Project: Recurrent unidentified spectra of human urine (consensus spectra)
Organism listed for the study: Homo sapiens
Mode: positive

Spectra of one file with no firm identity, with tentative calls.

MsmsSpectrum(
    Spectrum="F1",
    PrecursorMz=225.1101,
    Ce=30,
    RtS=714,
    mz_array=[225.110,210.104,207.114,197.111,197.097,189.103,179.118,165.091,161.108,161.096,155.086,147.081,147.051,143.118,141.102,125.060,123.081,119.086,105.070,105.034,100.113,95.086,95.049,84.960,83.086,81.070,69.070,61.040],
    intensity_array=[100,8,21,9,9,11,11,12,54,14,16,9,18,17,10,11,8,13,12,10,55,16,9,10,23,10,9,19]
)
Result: By mass alone: 161.108 C10H13N2+, 143.118 C7H15N2O+, 95.086 C7H11+, 83.086 C6H11+, 81.070 C6H9+, 69.070 C5H9+.

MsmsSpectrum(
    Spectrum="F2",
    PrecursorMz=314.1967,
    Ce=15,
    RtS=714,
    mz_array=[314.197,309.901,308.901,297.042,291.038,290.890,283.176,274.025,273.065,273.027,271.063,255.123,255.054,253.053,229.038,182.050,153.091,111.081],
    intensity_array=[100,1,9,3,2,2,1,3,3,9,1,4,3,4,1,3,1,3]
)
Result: Best ion formula, uncertain: C16H28NO5+. This scan alone may not settle the call.

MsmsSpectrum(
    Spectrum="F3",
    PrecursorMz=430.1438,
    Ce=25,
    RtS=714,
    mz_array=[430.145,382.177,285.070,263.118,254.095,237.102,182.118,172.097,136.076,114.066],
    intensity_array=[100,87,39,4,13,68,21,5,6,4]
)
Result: Likely formula C21H23N3O5S ([M+H]+, ion C21H24N3O5S+). (p = 0.81).
Ranked candidates for C21H23N3O5S [M+H]+: O=C(O)COCCN1CCN(C2=Nc3ccc(O)cc3S(=O)c3ccccc32)CC1 (in silico): 0.17; not listed: 0.83
Fragment ions: m/z 114.066 C4H8N3O+; m/z 136.076 C8H10NO+; m/z 172.097 C8H14NO3+; m/z 182.118 C10H16NO2+; m/z 237.102 C15H13N2O+; m/z 254.095 C16H14O3+•; m/z 263.118 C17H15N2O+; m/z 285.070 C15H13N2O2S+; m/z 382.177 C21H24N3O4+ (OS lost); m/z 430.145 C21H24N3O5S+ precursor

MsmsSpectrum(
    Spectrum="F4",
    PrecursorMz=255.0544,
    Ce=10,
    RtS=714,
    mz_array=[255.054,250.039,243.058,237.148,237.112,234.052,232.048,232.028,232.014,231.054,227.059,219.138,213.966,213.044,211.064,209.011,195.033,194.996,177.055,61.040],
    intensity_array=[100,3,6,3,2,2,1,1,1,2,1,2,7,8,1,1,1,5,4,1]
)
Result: Neutral losses: C2H2O to 213.044, CO2 to 211.064, C2H4O2 to 195.033.

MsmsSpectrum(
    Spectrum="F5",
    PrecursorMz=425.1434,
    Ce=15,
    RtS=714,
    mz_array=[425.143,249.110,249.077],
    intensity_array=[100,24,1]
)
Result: Best ion formula, uncertain: C18H26NaO10+. (p = 0.86).
Fragment ions: m/z 249.077 C13H13O5+; m/z 249.110 C12H18NaO4+; m/z 425.143 C18H26NaO10+ precursor

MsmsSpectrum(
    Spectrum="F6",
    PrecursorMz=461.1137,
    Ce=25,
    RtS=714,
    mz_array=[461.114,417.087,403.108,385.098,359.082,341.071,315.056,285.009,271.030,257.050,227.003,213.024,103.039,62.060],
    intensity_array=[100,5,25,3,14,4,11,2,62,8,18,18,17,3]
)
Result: Neutral losses: C6H10O4 to 315.056. By mass alone: 103.039 C4H7O3+. Ranked ion formulas (unconfirmed): C20H21N4O7S+ (score 0.10, explains 97%).

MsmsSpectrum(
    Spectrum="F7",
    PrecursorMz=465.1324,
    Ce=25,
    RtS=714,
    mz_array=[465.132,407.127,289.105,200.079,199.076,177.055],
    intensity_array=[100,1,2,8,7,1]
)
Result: Ranked ion formulas (unconfirmed): C21H25N2O8S+ (score 0.17, explains 100%).

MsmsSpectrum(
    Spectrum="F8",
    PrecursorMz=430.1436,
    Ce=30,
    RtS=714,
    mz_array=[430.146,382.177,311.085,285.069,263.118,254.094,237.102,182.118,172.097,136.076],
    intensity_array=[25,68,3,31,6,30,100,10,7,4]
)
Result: Likely formula C21H23N3O5S ([M+H]+, ion C21H24N3O5S+). (p = 0.80).
Ranked candidates for C21H23N3O5S [M+H]+: O=C(O)COCCN1CCN(C2=Nc3ccc(O)cc3S(=O)c3ccccc32)CC1 (in silico): 0.17; not listed: 0.83
Fragment ions: m/z 136.076 C8H10NO+; m/z 172.097 C8H14NO3+; m/z 182.118 C10H16NO2+; m/z 237.102 C15H13N2O+; m/z 263.118 C17H15N2O+; m/z 285.069 C15H13N2O2S+; m/z 382.177 C21H24N3O4+ (OS lost); m/z 430.146 C21H24N3O5S+ precursor

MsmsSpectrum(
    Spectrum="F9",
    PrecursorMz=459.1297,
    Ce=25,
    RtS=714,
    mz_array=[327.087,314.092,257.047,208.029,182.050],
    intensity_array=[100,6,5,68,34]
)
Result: [M+H]+ of C16H22N6O8S, probably CSc1nc(NC(=O)NC(C(=O)O)C(C)O)c2ncn(C3OC(CO)C(O)C3O)c2n1. Likely class: Purine nucleosides. (p = 0.73).
Ranked candidates for C16H22N6O8S [M+H]+: CSc1nc(NC(=O)NC(C(=O)O)C(C)O)c2ncn(C3OC(CO)C(O)C3O)c2n1: 0.73; not listed: 0.27
Fragment ions: m/z 182.050 C6H8N5S+; m/z 208.029 C7H6N5OS+; m/z 314.092 C11H16N5O4S+; m/z 327.087 C11H15N6O4S+

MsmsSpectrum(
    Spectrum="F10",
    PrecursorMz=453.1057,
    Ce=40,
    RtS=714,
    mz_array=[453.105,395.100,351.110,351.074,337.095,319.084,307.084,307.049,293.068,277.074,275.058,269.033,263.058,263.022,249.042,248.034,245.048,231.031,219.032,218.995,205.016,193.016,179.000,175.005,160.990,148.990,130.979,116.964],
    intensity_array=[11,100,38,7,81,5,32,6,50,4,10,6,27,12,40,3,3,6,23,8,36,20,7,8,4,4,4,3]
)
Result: Ranked ion formulas (unconfirmed): C16H22N4NaO8S+ (score 0.15, explains 100%).

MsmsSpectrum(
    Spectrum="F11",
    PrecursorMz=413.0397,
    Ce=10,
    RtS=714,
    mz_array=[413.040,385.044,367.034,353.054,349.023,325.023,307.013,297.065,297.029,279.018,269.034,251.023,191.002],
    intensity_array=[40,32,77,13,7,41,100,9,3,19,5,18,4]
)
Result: Neutral losses: CO to 385.044, CH2O2 to 367.034. Ranked ion formulas (unconfirmed): C17H18ClN2O4S2+ (score 0.61, explains 96%). The first would be C17H17ClN2O4S2 as [M+H]+. Under C17H18ClN2O4S2+: fragments: 385.044 C16H18ClN2O3S2+, 367.034 C16H16ClN2O2S2+, 349.023 C16H14ClN2OS2+, 325.023 C14H14ClN2OS2+, 307.013 C14H12ClN2S2+, 297.065 C13H14ClN2O4+, 279.018 C12H8ClN2O4+, 269.034 C11H10ClN2O4+, 251.023 C11H8ClN2O3+.

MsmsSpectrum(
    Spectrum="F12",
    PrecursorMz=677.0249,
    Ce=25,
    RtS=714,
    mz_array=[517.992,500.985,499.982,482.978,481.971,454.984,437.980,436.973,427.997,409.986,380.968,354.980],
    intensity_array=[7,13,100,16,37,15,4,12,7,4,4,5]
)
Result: Reads as inorganic or metal-containing ion. (p = 0.80)

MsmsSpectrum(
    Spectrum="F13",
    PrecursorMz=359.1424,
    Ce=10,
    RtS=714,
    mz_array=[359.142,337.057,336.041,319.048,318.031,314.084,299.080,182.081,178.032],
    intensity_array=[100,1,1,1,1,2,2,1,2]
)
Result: Best ion formula, uncertain: C19H23N2O3S+.

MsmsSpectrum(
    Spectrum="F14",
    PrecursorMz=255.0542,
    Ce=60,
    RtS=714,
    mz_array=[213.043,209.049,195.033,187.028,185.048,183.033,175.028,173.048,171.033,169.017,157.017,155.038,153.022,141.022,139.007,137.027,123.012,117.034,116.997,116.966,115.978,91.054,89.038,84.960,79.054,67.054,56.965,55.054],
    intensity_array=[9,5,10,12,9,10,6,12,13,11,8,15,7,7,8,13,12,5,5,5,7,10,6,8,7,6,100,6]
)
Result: Neutral losses: C2H4O2 to 195.033, C5H8O4 to 123.012. By mass alone: 91.054 C7H7+, 89.038 C7H5+, 79.054 C6H7+, 67.054 C5H7+, 55.054 C4H7+.

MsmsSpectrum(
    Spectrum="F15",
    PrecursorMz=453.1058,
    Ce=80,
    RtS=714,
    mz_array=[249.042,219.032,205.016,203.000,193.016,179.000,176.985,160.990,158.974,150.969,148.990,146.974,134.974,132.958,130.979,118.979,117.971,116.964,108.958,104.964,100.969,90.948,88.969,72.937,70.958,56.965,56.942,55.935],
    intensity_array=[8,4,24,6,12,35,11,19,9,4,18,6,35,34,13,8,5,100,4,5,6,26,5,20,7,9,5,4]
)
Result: Ranked ion formulas (unconfirmed): C15H28NaO10P2+ (score 0.13, explains 82%).

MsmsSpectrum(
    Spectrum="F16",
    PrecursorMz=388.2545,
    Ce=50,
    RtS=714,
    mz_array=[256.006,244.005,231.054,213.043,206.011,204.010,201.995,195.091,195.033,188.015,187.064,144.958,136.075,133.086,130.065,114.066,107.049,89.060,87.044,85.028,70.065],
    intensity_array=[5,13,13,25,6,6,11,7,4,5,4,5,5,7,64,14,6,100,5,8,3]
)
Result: Best ion formula, uncertain: C16H38NO9+. (p = 0.85).
Fragment ions: m/z 85.028 C4H5O2+; m/z 87.044 C4H7O2+; m/z 89.060 C4H9O2+; m/z 107.049 C7H7O+; m/z 133.086 C6H13O3+

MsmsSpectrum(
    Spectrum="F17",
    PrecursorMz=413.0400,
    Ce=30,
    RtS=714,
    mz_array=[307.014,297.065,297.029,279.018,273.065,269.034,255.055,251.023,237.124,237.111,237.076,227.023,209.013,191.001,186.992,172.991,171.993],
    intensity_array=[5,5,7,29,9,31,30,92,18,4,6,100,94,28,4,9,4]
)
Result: Ranked ion formulas (unconfirmed): C14H13N4O9S+ (score 0.48, explains 88%).

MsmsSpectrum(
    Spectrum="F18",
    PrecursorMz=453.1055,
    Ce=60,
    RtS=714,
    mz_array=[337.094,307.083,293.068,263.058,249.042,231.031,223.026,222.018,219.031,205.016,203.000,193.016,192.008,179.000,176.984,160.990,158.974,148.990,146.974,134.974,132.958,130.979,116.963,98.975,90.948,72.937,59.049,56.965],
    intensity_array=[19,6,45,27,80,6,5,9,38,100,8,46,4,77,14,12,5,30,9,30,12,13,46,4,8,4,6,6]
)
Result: Likely iron adduct ion: FeC16H29O11+. (p = 0.69)

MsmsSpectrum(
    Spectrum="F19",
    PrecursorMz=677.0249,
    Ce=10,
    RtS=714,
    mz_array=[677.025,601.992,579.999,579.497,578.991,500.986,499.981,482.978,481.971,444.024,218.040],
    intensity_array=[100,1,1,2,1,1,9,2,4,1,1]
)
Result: Reads as inorganic or metal-containing ion. This scan alone may not settle the call. (p = 0.78)
